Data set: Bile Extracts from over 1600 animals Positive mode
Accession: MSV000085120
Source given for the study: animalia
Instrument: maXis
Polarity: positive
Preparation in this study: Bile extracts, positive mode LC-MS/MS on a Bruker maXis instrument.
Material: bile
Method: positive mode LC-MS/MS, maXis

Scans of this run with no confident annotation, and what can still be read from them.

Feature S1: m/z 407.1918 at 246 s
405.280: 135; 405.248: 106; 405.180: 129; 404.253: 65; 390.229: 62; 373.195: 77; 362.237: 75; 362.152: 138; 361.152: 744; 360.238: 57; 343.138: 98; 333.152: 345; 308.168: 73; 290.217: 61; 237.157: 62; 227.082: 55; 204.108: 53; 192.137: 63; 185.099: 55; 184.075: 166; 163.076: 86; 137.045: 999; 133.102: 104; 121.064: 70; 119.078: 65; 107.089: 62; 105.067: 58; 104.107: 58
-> Precursor loses C2H6O to 361.152. By mass alone: 104.107 C5H14NO+. No formula scored well. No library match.

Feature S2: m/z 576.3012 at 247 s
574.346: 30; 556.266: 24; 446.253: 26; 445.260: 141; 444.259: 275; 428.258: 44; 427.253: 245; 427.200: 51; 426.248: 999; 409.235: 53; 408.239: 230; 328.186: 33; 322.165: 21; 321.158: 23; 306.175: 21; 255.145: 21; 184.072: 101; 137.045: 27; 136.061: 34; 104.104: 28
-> Precursor loses C5H8O4 to 444.259. Ranked ion formulas (unconfirmed): C27H46NO12+ (89% of fragment height). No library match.

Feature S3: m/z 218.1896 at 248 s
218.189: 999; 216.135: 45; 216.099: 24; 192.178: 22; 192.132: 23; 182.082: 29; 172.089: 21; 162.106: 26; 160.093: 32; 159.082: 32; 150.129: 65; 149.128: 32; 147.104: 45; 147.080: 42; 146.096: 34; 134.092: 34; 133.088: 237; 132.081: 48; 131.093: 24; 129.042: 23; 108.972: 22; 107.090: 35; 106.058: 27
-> Peaks explained: 146.096 C10H12N+, 132.081 C9H10N+. Tentative composition C15H24N+.
